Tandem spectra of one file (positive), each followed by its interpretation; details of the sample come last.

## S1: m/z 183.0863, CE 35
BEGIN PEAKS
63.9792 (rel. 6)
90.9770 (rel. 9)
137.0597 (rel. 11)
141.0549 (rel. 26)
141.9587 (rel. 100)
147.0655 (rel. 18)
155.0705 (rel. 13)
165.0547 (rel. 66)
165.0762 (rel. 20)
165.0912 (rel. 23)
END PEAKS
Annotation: Ion formula probably C6H15O6+. Some main peaks are unassigned, so the spectrum may be mixed. Elutes at 30.1 min.

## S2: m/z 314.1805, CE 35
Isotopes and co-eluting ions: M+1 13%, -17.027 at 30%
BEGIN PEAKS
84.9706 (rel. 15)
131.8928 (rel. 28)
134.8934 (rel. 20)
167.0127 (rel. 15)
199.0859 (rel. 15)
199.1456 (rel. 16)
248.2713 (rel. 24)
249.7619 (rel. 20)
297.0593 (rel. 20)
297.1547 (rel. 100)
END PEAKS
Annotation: Mass differences fit NH3 to 297.1547. Tentative formulas, best first: C12H28NO8+ 0.31. Elutes at 30.3 min.

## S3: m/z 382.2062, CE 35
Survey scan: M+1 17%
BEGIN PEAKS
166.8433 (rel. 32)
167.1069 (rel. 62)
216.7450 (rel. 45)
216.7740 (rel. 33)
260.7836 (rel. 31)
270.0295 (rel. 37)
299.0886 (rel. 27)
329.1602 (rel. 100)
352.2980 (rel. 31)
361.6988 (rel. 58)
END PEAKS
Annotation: Ion formula probably C16H32NO9+. A better scan would help confirm this. Some main peaks are unassigned, so the spectrum may be mixed. Elutes at 30.5 min.

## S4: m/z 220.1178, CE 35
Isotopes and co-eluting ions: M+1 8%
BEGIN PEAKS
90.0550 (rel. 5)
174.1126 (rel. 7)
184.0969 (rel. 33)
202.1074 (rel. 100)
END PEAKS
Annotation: Likely pantothenic acid, CC(C)(CO)C(O)C(=O)NCCC(=O)O or a close isomer (C9H17NO5, [M+H]+). (p = 0.87). Elutes at 31.2 min.
Fragment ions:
  202.1074 = C9H16NO4+ loss of H2O
  184.0969 = C9H14NO3+ loss of 2 H2O
  174.1126 = C8H16NO3+ loss of CH2O2
  90.0550 = C3H8NO2+ loss of C6H10O3
Possible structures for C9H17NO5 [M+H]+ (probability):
  pantothenic acid, CC(C)(CO)C(O)C(=O)NCCC(=O)O 0.40
  CC(C)(CO)C(O)C(=O)OCCC(N)=O 0.03
  something else 0.57

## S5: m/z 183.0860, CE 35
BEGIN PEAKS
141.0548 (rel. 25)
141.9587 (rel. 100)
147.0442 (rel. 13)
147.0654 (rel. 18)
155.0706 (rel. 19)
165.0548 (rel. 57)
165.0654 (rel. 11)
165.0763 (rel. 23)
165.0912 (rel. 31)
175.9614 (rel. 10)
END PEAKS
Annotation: The ion is C6H15O6+. Some main peaks are unassigned, so the spectrum may be mixed. Elutes at 31.4 min.

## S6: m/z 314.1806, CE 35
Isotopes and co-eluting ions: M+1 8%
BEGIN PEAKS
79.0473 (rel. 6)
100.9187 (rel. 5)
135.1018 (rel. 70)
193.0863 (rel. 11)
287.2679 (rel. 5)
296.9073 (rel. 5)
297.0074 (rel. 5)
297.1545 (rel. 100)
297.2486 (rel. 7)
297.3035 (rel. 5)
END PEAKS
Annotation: Mass differences fit NH3 to 297.1545. Tentative formulas, best first: C12H28NO8+ 0.42. Elutes at 31.9 min.

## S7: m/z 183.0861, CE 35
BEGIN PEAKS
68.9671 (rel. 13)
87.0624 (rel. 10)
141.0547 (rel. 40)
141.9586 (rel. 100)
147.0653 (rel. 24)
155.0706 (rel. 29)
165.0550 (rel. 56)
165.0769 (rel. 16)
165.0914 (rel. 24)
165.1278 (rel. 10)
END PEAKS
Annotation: Ion formula probably C6H15O6+. Some main peaks are unassigned, so the spectrum may be mixed. Elutes at 32.2 min.

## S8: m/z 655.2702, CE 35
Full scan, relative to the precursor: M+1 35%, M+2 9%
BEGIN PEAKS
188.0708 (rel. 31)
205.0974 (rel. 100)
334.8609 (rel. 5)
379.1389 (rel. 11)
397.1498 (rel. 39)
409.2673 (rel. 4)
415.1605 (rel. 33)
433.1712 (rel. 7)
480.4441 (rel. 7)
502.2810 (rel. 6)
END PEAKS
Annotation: Tentative formulas, best first: C30H43N2O14+ 0.51. If right, neutral C30H39NO14, [M+NH4]+. Under C30H43N2O14+: main product ions: 502.2810 C28H40NO7+, 433.1712 C19H29O11+, 415.1605 C19H27O10+, 397.1498 C19H25O9+, 379.1389 C19H23O8+, 205.0974 C11H13N2O2+, 188.0708 C11H10NO2+. Elutes at 34.7 min.

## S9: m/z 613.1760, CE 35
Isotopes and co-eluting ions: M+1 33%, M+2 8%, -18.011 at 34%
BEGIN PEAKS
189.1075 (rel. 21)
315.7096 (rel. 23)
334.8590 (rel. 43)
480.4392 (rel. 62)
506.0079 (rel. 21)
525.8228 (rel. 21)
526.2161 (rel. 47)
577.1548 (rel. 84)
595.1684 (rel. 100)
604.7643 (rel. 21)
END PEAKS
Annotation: Ion formula probably C27H33O16+. Some main peaks are unassigned, so the spectrum may be mixed. Elutes at 34.8 min.

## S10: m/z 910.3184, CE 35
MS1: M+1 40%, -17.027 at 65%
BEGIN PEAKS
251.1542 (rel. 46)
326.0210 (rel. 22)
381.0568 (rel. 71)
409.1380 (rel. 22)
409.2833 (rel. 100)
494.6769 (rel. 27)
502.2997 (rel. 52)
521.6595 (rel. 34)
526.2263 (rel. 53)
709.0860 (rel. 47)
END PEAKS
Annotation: Ion formula probably C38H56NO24+. This ion alone may not settle the call. Elutes at 35.1 min.

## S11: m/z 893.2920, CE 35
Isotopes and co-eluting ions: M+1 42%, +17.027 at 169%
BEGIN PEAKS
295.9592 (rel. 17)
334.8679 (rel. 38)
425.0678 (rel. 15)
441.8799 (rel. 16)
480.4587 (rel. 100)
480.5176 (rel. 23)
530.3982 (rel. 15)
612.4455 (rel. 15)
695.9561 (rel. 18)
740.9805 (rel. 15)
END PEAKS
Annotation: Ion formula probably C38H53O24+. Some main peaks are unassigned, so the spectrum may be mixed. Elutes at 35.3 min.

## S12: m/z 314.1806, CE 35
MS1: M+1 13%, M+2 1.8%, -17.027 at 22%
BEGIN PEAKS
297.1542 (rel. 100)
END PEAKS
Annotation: Ion formula probably C12H28NO8+. (p = 0.64). Elutes at 35.5 min.
Fragment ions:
  297.1542 = C12H25O8+ loss of NH3

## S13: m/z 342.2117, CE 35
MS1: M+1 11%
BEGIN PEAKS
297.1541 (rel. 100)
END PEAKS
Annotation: Mass differences fit C2H7N to 297.1541. Tentative formulas, best first: C14H32NO8+ 0.86. Elutes at 35.6 min.

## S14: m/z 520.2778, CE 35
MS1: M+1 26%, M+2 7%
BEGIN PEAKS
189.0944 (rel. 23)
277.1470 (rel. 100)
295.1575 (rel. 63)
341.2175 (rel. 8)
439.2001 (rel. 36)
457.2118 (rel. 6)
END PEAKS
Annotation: Tentative formulas, best first: C21H46NO11S+ 0.11. Elutes at 35.9 min.

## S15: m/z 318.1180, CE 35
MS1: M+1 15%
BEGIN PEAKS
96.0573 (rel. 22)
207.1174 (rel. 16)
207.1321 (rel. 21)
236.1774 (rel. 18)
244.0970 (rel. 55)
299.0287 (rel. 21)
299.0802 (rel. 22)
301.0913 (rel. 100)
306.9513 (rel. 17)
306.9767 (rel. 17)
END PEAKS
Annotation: Mass differences fit NH3 to 301.0913. Elutes at 36.0 min.

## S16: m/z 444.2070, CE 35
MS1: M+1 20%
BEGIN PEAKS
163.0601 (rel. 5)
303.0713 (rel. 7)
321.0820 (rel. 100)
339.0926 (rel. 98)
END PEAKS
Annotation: C17H34NO12+; most likely C17H30O12 as [M+NH4]+. No structure assigned. Some main peaks are unassigned, so the spectrum may be mixed. Elutes at 36.2 min.

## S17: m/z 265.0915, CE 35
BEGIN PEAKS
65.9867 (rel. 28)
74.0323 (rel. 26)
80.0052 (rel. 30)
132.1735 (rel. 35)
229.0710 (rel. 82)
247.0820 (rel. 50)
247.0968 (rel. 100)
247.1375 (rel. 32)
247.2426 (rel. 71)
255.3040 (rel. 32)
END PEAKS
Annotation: Ion formula probably C10H17O8+. A better scan would help confirm this. Some main peaks are unassigned, so the spectrum may be mixed. Elutes at 36.3 min.

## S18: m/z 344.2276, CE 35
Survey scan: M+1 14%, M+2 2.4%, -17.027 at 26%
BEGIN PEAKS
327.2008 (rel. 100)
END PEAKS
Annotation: Ion formula probably C14H34NO8+. (p = 0.53). Elutes at 36.6 min.
Fragment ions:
  327.2008 = C14H31O8+ loss of NH3

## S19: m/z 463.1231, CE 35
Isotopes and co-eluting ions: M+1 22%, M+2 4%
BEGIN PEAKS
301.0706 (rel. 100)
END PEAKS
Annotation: The ion is C22H23O11+. A better scan would help confirm this. (p = 0.94). Elutes at 36.6 min.
Fragment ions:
  301.0706 = C16H13O6+ loss of C6H10O5
Possible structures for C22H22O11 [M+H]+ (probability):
  COc1cc(O)c2c(=O)c(OC3OC(CO)C(O)C(O)C3O)c(-c3ccc(O)cc3)oc2c1 0.06
  Leptosin, COc1c(OC2OC(CO)C(O)C(O)C2O)ccc2c1OC(=Cc1ccc(O)c(O)c1)C2=O 0.04
  something else 0.90

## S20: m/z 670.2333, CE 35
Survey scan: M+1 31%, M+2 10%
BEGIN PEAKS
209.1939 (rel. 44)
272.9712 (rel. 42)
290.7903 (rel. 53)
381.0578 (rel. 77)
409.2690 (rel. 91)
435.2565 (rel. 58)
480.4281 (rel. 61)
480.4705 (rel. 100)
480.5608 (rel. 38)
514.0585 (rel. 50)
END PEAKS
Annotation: Ion formula probably C30H40NO16+. This ion alone may not settle the call. Some main peaks are unassigned, so the spectrum may be mixed. Elutes at 37.3 min.

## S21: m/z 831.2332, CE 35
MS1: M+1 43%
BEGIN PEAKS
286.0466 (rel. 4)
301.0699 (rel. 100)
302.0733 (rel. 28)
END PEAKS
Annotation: C39H43O20+; most likely C39H43O20 as [M]+. No structure assigned. (p = 0.85). Elutes at 38.4 min.
Fragment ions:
  301.0699 = C16H13O6+
Possible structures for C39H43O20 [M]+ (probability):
  Alatanin 2, COc1cc(-c2[o+]c3cc(O)cc(O)c3cc2OC2OC(COC3OC(CO)C(O)C(O)C3O)C(OC(=O)C=Cc3cc(OC)c(O)c(OC)c3)C(O)C2O)ccc1O 0.07
  COc1cc(-c2[o+]c3cc(O)cc(OC4OC(CO)C(O)C(O)C4O)c3cc2OC2OC(COC(=O)C=Cc3cc(OC)c(O)c(OC)c3)C(O)C(O)C2O)ccc1O (in silico) 0.05
  COc1cc(-c2[o+]c3cc(O)cc(O)c3cc2OC2OC(COC3OC(COC(=O)C=Cc4cc(OC)c(O)c(OC)c4)C(O)C(O)C3O)C(O)C(O)C2O)ccc1O (in silico) 0.03
  something else 0.85

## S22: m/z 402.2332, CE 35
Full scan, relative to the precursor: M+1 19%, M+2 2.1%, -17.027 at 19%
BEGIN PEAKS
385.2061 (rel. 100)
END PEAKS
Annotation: Mass differences fit NH3 to 385.2061. Tentative formulas, best first: C16H36NO10+ 0.79. If right, neutral C16H32O10, [M+NH4]+. Elutes at 38.6 min.

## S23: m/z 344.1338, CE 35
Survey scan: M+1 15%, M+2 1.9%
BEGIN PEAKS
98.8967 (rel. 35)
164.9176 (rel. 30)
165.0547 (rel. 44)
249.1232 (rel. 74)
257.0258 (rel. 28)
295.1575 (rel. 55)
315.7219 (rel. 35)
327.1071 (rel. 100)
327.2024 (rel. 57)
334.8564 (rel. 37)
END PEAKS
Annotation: The ion is C15H22NO8+. A better scan would help confirm this. Some main peaks are unassigned, so the spectrum may be mixed. Elutes at 38.7 min.

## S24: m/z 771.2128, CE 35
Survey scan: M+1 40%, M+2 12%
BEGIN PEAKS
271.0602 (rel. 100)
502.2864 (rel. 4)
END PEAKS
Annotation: Ion formula probably C37H39O18+. (p = 0.57). Elutes at 39.0 min.
Fragment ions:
  271.0602 = C15H11O5+

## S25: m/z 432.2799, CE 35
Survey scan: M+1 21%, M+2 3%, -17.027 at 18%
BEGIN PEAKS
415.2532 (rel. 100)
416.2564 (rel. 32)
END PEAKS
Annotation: [M+NH4]+ of C18H38O10; best candidate, uncertain: Nonaethylene glycol, OCCOCCOCCOCCOCCOCCOCCOCCOCCO. (p = 0.57). Elutes at 39.4 min.
Fragment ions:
  415.2532 = C18H39O10+ loss of NH3
Possible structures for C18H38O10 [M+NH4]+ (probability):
  Nonaethylene glycol, OCCOCCOCCOCCOCCOCCOCCOCCOCCO 0.57
  something else 0.43

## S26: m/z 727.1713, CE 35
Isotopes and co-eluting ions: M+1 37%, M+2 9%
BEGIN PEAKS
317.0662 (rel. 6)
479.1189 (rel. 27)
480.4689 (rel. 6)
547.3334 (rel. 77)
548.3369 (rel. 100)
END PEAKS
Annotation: Ion formula probably C31H35O20+. A better scan would help confirm this. Some main peaks are unassigned, so the spectrum may be mixed. Elutes at 39.4 min.

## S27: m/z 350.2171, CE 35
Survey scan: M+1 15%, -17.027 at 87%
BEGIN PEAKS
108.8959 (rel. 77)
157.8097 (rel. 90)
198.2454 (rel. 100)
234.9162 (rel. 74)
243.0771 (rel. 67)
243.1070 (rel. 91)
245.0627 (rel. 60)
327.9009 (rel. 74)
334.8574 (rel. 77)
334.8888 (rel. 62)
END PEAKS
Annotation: Ion formula probably C16H32NO7+. This ion alone may not settle the call. Some main peaks are unassigned, so the spectrum may be mixed. Elutes at 39.6 min.

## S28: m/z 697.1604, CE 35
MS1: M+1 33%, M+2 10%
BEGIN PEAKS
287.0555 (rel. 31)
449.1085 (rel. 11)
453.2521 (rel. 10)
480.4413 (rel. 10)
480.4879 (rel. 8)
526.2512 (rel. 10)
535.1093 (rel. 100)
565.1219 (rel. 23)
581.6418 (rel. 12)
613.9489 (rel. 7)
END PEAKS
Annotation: Ion formula probably C30H33O19+. (p = 0.84). Elutes at 39.7 min.
Fragment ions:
  535.1093 = C24H23O14+ loss of C6H10O5
  449.1085 = C21H21O11+
  287.0555 = C15H11O6+
Possible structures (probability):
  Cyanidin 3-(6''-malonylglucoside)-5-glucoside, O=C(O)CC(=O)OCC1OC(Oc2cc3c(OC4OC(CO)C(O)C(O)C4O)cc(O)cc3[o+]c2-c2ccc(O)c(O)c2)C(O)C(O)C1O as [M]+ 0.13
  O=C(O)CC(=O)OCC1OC(Oc2cc(O)c3c(=O)c(OC4OC(CO)C(O)C(O)C4O)c(-c4ccc(O)cc4)oc3c2)C(O)C(O)C1O as [M+H]+ (in silico) 0.03
  something else 0.84

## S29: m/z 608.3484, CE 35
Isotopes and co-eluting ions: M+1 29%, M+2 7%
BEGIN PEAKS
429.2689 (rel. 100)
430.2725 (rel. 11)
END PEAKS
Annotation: Tentative formulas, best first: C29H56NO8P2+ 0.46. Elutes at 40.2 min.

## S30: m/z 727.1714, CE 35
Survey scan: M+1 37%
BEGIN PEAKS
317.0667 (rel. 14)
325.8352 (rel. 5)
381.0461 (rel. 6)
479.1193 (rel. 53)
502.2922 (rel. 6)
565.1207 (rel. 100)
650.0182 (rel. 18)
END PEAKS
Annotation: Ion formula probably C31H35O20+. (p = 0.85). Elutes at 40.2 min.
Fragment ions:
  565.1207 = C25H25O15+ loss of C6H10O5
  479.1193 = C22H23O12+
  381.0461 = C16H13O11+
  317.0667 = C16H13O7+

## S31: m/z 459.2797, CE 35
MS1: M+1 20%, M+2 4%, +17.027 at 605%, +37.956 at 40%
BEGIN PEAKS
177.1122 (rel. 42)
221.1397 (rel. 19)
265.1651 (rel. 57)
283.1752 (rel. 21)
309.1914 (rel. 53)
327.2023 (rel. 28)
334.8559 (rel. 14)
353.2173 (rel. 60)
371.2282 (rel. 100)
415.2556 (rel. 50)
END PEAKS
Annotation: [M+H]+ of C20H42O11; best candidate, uncertain: decaethylene glycol, OCCOCCOCCOCCOCCOCCOCCOCCOCCOCCO. Class: Organooxygen compounds. (p = 0.68). Elutes at 40.6 min.
Fragment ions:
  415.2556 = C18H39O10+ loss of C2H4O
  371.2282 = C16H35O9+ loss of C4H8O2
  353.2173 = C16H33O8+ loss of C4H10O3
  327.2023 = C14H31O8+ loss of C6H12O3
  309.1914 = C14H29O7+ loss of C6H14O4
  283.1752 = C12H27O7+ loss of C8H16O4
  265.1651 = C12H25O6+ loss of C8H18O5
  177.1122 = C8H17O4+
Possible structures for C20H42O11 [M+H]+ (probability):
  decaethylene glycol, OCCOCCOCCOCCOCCOCCOCCOCCOCCOCCO 0.68
  something else 0.32

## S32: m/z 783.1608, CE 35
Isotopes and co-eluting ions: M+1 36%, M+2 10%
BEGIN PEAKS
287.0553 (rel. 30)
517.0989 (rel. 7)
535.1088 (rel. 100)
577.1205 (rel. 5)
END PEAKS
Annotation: C33H35O22+; most likely C33H34O22 as [M+H]+. No structure assigned. (p = 0.76). Elutes at 41.1 min.
Fragment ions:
  577.1205 = C26H25O15+
  535.1088 = C24H23O14+
  517.0989 = C24H21O13+
  287.0553 = C15H11O6+
Possible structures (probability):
  O=C(O)CC(=O)OCC1OC(Oc2cc(O)c3c(=O)cc(-c4ccc(O)c(OC5OC(COC(=O)CC(=O)O)C(O)C(O)C5O)c4)oc3c2)C(O)C(O)C1O as [M+H]+ (in silico) 0.10
  O=C(O)CC(=O)OCC1OC(Oc2cc3c(OC4OC(COC(=O)CC(=O)O)C(O)C(O)C4O)cc(O)cc3[o+]c2-c2ccc(O)c(O)c2)C(O)C(O)C1O as [M]+ 0.08
  something else 0.82

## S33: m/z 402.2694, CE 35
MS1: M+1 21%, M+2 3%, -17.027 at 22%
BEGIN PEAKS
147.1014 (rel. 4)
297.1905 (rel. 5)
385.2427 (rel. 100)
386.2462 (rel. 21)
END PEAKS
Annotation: [M+NH4]+ of C17H36O9; best candidate, uncertain: COCCOCCOCCOCCOCCOCCOCCOCCO. (p = 0.51). Elutes at 42.9 min.
Fragment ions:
  385.2427 = C17H37O9+ loss of NH3
  297.1905 = C13H29O7+ loss of C4H11NO2
  147.1014 = C7H15O3+
Possible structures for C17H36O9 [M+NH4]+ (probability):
  COCCOCCOCCOCCOCCOCCOCCOCCO 0.51
  something else 0.49

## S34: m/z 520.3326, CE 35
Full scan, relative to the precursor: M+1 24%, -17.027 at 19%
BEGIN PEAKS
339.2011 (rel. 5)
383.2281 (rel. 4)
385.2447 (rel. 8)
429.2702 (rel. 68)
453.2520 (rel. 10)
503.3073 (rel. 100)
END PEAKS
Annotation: Mass differences fit NH3 to 503.3073, C3H9NO2 to 429.2702. Elutes at 43.0 min.

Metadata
Listed for the study as a whole: Petroselinum crispum, blank sample
Instrument: LTQ-FT (Thermo Fisher Scientific)
Sample metadata: treatment: greenhouse grown; organism: Petroselinum crispum; cultivar: Paramount
Study: LC-MS analysis of parsley
Repository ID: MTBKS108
